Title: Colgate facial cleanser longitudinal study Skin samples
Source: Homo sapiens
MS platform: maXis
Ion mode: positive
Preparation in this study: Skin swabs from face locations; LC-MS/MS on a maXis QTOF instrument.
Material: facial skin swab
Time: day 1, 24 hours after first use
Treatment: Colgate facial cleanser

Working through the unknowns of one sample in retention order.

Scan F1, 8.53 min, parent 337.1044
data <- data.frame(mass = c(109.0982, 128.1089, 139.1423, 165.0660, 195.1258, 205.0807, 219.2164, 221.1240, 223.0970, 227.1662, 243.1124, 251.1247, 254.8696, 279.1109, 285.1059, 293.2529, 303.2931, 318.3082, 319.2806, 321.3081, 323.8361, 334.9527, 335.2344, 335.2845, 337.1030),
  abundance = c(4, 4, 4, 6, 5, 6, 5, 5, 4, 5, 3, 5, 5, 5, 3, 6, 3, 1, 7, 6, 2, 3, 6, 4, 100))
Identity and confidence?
Tentative composition C18H18NaO5+. This scan alone may not settle the call.

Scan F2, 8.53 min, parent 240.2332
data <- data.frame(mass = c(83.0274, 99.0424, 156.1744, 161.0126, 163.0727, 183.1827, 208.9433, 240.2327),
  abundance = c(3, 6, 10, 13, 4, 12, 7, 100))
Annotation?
Tentative composition C15H30NO+. This scan alone may not settle the call.

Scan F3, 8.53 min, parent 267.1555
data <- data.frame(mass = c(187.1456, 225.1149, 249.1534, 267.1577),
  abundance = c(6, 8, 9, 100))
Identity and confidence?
Ion formula C13H24NaO4+; adduct and structure open. This scan alone may not settle the call.

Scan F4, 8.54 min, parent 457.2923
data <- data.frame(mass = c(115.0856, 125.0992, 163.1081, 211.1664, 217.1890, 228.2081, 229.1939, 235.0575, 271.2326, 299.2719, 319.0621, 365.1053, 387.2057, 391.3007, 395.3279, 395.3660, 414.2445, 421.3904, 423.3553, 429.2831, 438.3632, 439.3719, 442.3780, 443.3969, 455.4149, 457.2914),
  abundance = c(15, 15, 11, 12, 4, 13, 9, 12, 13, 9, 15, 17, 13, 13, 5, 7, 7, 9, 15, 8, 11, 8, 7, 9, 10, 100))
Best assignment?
Tentative composition C26H42NaO5+. Another ion of the same compound would help confirm this.

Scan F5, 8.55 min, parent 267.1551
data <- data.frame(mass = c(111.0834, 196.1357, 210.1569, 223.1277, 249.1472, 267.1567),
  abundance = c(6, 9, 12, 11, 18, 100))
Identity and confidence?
Tentative composition C13H24NaO4+. This scan alone may not settle the call. (p = 0.86).
Candidates for C13H24O4 [M+Na]+, with the chance of each: [(4R)-2,2-dimethyl-1,3-dioxolan-4-yl]methyl heptanoate, CCCCCCC(=O)OCC1COC(C)(C)O1, p=0.08; CC(C)C(O)C1(C)CCC(C(=O)O)C(C)(C)O1, p=0.04; none of these, p=0.88
Peak assignments: 249.1472 C13H22NaO3+ (H2O lost); 267.1567 C13H24NaO4+ (precursor)

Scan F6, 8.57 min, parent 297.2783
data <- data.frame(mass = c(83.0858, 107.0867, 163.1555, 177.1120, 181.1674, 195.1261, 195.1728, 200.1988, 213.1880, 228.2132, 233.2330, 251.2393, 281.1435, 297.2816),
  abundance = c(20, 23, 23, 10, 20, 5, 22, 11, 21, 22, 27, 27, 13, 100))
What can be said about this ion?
Small ions: 83.0858 C6H11+. No confident formula. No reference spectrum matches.

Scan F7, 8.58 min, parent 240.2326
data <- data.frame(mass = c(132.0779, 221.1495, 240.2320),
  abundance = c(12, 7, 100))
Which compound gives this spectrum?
Tentative composition C15H30NO+. This scan alone may not settle the call.

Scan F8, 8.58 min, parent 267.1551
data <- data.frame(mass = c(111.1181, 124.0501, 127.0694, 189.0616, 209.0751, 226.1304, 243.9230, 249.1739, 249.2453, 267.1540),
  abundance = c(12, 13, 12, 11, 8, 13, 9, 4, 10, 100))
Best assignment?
Tentative composition C13H24NaO4+. This scan alone may not settle the call.

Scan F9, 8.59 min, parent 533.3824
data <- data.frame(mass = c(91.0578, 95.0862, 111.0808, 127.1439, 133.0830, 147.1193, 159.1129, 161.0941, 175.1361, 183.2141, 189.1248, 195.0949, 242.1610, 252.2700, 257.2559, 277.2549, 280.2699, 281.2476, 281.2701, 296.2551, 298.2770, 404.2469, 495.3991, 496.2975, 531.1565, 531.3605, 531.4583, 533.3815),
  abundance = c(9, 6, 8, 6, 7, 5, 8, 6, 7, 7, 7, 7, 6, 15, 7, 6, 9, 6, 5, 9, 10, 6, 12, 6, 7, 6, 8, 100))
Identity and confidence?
Small ions: 95.0862 C7H11+. No confident formula. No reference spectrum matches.

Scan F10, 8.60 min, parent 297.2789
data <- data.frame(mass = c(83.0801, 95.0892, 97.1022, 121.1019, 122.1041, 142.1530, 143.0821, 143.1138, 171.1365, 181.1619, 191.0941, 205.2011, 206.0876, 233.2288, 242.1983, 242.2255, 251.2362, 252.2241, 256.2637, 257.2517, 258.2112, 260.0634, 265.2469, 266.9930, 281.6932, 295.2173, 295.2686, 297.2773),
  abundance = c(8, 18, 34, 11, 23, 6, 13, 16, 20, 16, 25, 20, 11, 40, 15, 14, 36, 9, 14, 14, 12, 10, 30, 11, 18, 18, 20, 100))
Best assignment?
Tentative composition C19H37O2+.

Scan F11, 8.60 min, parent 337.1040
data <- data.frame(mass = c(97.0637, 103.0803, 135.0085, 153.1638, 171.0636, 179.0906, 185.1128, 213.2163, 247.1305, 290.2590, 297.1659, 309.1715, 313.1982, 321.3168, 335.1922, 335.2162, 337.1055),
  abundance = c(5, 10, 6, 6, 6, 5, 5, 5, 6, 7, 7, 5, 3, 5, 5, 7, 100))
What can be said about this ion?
Tentative composition C18H18NaO5+. This scan alone may not settle the call.

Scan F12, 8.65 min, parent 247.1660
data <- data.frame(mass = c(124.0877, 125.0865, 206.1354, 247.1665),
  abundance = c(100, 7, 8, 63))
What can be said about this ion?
Tentative composition C12H19N6+. (p = 0.74).
Peak assignments: 124.0877 C6H10N3+; 247.1665 C12H19N6+ (precursor)

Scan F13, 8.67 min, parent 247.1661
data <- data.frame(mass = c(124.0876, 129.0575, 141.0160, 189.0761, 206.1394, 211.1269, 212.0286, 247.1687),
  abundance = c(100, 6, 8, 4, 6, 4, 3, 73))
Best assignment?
Possibly a dimer of the ion at 124.0876. No confident formula. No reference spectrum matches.

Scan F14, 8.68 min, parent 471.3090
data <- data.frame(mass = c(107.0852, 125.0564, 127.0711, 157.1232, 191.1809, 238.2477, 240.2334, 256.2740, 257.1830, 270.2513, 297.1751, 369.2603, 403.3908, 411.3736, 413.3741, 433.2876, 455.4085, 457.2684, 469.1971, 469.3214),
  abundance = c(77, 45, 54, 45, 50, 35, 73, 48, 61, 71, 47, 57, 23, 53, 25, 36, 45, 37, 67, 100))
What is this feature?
Small ions: 157.1232 C9H17O2+, 107.0852 C8H11+. No confident formula. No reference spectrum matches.

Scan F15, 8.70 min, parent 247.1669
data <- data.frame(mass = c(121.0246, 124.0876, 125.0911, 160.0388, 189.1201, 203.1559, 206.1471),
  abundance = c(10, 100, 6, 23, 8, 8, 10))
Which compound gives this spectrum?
Ion formula C12H19N6+; adduct and structure open. This scan alone may not settle the call. (p = 0.97).
Peak assignments: 124.0876 C6H10N3+

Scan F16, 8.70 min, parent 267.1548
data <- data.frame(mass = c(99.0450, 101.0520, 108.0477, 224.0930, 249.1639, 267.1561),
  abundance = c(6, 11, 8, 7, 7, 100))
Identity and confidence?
Tentative composition C13H24NaO4+. This scan alone may not settle the call.

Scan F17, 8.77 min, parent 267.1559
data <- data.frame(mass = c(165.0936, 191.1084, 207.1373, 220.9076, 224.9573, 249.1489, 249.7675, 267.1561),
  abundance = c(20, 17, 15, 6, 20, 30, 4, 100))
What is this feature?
Tentative composition C13H24NaO4+. This scan alone may not settle the call.

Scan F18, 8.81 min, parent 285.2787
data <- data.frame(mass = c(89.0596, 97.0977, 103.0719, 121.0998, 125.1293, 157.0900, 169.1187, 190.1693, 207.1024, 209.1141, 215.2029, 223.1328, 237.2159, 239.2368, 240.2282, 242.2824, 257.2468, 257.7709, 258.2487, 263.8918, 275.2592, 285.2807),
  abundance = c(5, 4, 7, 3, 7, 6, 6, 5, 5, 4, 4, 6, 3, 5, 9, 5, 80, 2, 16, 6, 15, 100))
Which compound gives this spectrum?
[M+H]+ of C18H36O2: ethyl hexadecanoate, CCCCCCCCCCCCCCCC(=O)OCC, or an isomer much like it. Likely class: Fatty Acyls. This scan alone may not settle the call. (p = 0.91).
Candidates for C18H36O2 [M+H]+, with the chance of each: ethyl hexadecanoate, CCCCCCCCCCCCCCCC(=O)OCC, p=0.42; heptyl undecanoate, CCCCCCCCCCC(=O)OCCCCCCC, p=0.04; none of these, p=0.54
Peak assignments: 239.2368 C16H31O+ (C2H6O lost); 257.2468 C16H33O2+ (C2H4 lost); 285.2807 C18H37O2+ (precursor)

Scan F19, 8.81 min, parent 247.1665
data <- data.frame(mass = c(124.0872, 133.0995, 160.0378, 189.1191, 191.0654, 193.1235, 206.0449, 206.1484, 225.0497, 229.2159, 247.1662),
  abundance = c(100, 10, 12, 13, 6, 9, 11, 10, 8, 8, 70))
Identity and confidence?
Tentative composition C11H23N2O4+. This scan alone may not settle the call. (p = 0.72)
